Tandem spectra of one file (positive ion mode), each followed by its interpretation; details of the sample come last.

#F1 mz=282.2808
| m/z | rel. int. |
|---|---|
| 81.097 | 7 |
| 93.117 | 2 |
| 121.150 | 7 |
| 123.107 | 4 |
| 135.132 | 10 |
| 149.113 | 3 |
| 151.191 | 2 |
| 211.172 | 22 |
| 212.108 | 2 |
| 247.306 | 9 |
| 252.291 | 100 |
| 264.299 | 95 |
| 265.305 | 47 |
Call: Composition C18H36NO+; not identified further. This scan alone may not settle the call. Some main peaks are unassigned, so the spectrum may be mixed. Elutes at 509 s.

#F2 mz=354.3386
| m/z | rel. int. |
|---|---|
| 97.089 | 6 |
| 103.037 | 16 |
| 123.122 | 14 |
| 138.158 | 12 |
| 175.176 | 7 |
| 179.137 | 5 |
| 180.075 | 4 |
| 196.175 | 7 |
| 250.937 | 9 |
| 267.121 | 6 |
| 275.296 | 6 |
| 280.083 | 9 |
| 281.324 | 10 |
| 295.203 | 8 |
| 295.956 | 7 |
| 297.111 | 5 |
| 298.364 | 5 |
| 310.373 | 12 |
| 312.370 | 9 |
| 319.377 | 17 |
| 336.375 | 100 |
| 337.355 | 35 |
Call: Tentative composition C22H44NO2+. This scan alone may not settle the call. Some main peaks are unassigned, so the spectrum may be mixed. Elutes at 510 s.

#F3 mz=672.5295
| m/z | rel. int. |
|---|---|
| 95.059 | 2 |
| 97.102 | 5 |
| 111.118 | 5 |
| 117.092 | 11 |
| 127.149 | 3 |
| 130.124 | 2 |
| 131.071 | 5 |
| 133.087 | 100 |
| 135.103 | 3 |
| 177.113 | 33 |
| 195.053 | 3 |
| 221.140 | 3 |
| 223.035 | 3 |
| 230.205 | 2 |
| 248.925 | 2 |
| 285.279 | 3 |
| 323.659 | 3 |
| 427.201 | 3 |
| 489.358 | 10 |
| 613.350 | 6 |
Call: Tentatively CCCCCCCCCCCCCCOCCOCCOCCOCCOCCOCCOCCOCCOCCOCCO or a related isomer (C34H70O11, [M+NH4]+). Likely class: Organooxygen compounds. Estimated probability 0.52. Elutes at 513 s.
Assigned peaks: 97.102: C7H13+ | 111.118: C8H15+ | 117.092: C6H13O2+ | 131.071: C6H11O3+ | 133.087: C6H13O3+ | 177.113: C8H17O4+
Possible structures for C34H70O11 [M+NH4]+ (probability): CCCCCCCCCCCCCCOCCOCCOCCOCCOCCOCCOCCOCCOCCOCCO, p=48% | not listed, p=52%

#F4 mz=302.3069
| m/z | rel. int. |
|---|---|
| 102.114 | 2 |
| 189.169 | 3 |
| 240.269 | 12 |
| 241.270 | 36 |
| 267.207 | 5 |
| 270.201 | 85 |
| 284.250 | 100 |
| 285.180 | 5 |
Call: Composition C18H40NO2+; not identified further. Some main peaks are unassigned, so the spectrum may be mixed. Elutes at 514 s.

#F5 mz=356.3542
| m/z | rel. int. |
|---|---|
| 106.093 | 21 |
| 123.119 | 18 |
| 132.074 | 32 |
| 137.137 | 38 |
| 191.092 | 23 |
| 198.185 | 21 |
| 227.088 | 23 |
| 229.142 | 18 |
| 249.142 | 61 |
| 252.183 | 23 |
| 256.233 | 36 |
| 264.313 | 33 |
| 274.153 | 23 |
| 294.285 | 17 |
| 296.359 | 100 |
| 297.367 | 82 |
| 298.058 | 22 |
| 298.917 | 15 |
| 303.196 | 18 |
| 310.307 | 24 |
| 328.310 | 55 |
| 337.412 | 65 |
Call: Tentative composition C22H46NO2+. Elutes at 519 s.

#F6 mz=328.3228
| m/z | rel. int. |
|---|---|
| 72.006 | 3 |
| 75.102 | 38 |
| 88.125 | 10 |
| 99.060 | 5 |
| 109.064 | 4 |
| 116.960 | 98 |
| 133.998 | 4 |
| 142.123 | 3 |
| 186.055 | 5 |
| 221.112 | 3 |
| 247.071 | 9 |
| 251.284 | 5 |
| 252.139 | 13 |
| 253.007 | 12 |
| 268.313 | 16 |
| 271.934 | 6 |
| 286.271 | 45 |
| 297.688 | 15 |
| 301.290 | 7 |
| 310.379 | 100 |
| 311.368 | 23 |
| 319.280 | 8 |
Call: Tentative composition C20H42NO2+. Some main peaks are unassigned, so the spectrum may be mixed. Elutes at 522 s.

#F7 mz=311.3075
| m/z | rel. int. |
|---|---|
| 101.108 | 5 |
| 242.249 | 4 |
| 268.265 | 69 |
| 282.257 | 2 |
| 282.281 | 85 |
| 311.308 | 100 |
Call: C19H39N2O+; most likely C19H38N2O as [M+H]+. No structure assigned. Estimated probability 0.85. Elutes at 525 s.
Assigned peaks: 101.108: C5H13N2+ | 242.249: C15H32NO+ | 268.265: C17H34NO+ | 282.281: C18H36NO+ | 311.308: C19H39N2O+ precursor

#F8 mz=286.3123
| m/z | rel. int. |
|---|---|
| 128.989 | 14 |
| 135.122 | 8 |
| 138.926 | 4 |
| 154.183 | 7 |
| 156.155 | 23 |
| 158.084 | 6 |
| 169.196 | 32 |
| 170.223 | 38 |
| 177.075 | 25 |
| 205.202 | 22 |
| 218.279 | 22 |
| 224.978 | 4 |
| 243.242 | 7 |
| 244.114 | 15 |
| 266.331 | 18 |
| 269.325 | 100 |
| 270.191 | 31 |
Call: Tentative composition C18H40NO+. This scan alone may not settle the call. Some main peaks are unassigned, so the spectrum may be mixed. Elutes at 528 s.

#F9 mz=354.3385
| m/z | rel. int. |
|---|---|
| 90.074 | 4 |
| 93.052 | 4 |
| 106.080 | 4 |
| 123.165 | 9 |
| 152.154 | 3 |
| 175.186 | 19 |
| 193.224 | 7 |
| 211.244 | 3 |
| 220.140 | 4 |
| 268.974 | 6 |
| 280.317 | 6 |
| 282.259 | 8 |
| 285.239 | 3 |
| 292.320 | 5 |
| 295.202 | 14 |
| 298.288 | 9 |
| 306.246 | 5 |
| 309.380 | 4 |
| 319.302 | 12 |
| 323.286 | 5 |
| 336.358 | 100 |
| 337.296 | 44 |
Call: Tentative composition C22H44NO2+. Some main peaks are unassigned, so the spectrum may be mixed. Elutes at 530 s.

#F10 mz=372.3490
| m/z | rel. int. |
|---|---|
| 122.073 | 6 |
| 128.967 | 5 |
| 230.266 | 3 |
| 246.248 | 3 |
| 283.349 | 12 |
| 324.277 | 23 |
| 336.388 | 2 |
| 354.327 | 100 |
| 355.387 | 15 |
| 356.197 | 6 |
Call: Tentative composition C22H46NO3+. Some main peaks are unassigned, so the spectrum may be mixed. Elutes at 530 s.

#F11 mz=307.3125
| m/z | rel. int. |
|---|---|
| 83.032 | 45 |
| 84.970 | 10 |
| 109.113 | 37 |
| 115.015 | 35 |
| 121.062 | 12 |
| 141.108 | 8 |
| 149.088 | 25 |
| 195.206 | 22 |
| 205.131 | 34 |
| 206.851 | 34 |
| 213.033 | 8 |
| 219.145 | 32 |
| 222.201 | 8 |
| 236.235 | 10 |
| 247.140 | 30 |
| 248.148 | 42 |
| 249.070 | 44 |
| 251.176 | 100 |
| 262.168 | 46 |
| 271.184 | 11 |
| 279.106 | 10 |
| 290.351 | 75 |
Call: Tentative composition C20H39N2+. This scan alone may not settle the call. Some main peaks are unassigned, so the spectrum may be mixed. Elutes at 531 s.

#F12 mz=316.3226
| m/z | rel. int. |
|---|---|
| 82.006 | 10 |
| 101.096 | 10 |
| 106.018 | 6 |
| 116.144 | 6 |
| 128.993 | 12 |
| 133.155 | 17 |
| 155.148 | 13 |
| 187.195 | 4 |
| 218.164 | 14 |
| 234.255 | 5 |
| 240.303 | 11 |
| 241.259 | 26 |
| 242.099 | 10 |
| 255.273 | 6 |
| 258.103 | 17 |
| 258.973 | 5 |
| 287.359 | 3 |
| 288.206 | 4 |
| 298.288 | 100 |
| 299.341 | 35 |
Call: Composition C19H42NO2+; not identified further. Some main peaks are unassigned, so the spectrum may be mixed. Elutes at 533 s.

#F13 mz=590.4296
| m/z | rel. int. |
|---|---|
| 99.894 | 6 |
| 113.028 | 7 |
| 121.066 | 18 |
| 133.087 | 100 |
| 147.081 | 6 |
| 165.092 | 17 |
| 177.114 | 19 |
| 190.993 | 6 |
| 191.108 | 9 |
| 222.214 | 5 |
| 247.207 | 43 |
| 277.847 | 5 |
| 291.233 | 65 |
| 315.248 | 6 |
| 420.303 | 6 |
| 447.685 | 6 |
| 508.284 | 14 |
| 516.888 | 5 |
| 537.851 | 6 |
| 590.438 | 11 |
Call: Tentatively CCCCCCCCCc1ccc(OCCOCCOCCOCCOCCOCCOCCOCCO)cc1 or a related isomer (C31H56O9, [M+NH4]+). Estimated probability 0.52. Elutes at 533 s.
Assigned peaks: 121.066: C8H9O+ | 147.081: C10H11O+ | 165.092: C10H13O2+ | 191.108: C12H15O2+ | 247.207: C17H27O+ | 291.233: C19H31O2+
Possible structures for C31H56O9 [M+NH4]+ (probability): CCCCCCCCCc1ccc(OCCOCCOCCOCCOCCOCCOCCOCCO)cc1, p=33% | CCC(C)CCC(CC)c1ccc(OCCOCCOCCOCCOCCOCCOCCOCCO)cc1, p=4% | CCCCCCC(C)(C)c1ccc(OCCOCCOCCOCCOCCOCCOCCOCCO)cc1, p=4% | CCCCC(CCCC)c1ccc(OCCOCCOCCOCCOCCOCCOCCOCCO)cc1, p=3% | not listed, p=56%

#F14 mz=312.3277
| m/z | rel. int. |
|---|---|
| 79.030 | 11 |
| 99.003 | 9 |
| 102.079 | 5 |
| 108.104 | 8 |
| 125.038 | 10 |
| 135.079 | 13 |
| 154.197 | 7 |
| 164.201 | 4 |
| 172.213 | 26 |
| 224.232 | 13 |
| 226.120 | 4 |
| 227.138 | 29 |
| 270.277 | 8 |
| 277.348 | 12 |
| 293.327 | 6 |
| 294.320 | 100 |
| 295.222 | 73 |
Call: Tentative composition C20H42NO+. Some main peaks are unassigned, so the spectrum may be mixed. Elutes at 535 s.

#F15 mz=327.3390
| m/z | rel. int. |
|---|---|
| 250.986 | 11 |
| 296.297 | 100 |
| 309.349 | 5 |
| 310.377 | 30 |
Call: Tentative composition C20H43N2O+. Estimated probability 0.79. Elutes at 541 s.
Assigned peaks: 296.297: C19H38NO+

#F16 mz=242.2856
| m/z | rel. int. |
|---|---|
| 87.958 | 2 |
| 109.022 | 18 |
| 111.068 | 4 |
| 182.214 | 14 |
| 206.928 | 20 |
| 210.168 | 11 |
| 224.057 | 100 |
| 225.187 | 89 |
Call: Tentative composition C16H36N+. Some main peaks are unassigned, so the spectrum may be mixed. Elutes at 542 s.

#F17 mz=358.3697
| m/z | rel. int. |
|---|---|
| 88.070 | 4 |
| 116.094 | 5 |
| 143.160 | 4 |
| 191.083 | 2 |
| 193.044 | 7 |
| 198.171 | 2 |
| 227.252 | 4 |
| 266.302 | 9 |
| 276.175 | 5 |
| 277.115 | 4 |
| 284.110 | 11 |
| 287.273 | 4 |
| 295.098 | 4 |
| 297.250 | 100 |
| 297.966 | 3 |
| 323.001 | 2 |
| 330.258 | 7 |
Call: Tentative composition C22H48NO2+. Elutes at 543 s.

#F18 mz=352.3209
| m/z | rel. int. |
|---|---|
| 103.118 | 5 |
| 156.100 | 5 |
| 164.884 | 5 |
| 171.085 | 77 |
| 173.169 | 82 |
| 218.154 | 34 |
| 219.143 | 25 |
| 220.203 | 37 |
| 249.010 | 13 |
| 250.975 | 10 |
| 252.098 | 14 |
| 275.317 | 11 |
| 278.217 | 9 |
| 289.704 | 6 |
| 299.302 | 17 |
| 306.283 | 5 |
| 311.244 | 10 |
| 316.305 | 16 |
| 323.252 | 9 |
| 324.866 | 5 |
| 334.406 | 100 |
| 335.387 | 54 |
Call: Tentative composition C20H43NNaO2+. Another ion of the same compound would help confirm this. Some main peaks are unassigned, so the spectrum may be mixed. Elutes at 546 s.

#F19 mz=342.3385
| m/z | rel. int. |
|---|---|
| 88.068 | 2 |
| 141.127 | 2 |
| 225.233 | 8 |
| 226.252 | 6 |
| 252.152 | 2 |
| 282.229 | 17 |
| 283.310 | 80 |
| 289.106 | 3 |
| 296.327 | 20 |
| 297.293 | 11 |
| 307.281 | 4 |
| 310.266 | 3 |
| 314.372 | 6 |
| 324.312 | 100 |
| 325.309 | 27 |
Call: Tentative composition C21H44NO2+. Some main peaks are unassigned, so the spectrum may be mixed. Elutes at 546 s.

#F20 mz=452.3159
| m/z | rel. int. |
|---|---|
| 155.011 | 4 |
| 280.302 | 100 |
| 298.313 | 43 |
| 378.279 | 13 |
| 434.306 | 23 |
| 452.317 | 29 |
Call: Tentatively the lipid LPE O-17:1 (C22H46NO6P, [M+H]+). Estimated probability 0.63. Elutes at 548 s.
Assigned peaks: 155.011: C3H8O5P+ | 280.302: C19H38N+ | 298.313: C19H40NO+ | 378.279: C19H41NO4P+ | 434.306: C22H45NO5P+ | 452.317: C22H47NO6P+ precursor

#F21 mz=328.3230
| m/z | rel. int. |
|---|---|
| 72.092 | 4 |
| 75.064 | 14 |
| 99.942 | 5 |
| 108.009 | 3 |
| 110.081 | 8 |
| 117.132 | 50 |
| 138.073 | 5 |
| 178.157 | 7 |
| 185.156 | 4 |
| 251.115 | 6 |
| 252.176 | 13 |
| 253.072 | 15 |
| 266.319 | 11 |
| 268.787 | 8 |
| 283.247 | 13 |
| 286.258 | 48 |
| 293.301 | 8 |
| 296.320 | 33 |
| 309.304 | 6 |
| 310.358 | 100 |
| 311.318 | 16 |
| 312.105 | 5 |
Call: Tentative composition C20H42NO2+. Some main peaks are unassigned, so the spectrum may be mixed. Elutes at 551 s.

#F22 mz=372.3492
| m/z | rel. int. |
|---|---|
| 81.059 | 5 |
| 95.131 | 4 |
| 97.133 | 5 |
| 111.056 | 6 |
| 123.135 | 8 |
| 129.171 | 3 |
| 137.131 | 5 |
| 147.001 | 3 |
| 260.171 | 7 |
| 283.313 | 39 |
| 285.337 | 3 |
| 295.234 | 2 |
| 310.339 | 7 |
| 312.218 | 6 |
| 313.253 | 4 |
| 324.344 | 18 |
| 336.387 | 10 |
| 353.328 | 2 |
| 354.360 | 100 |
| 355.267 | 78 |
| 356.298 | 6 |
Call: Tentative composition C22H46NO3+. Some main peaks are unassigned, so the spectrum may be mixed. Elutes at 551 s.

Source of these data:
Source: Homo sapiens
Acquired on: LTQ Orbitrap Velos
Material: cells
Time: 48 h
Strain: HEK293T
Treatment: viral protein orf7a plasmid
Data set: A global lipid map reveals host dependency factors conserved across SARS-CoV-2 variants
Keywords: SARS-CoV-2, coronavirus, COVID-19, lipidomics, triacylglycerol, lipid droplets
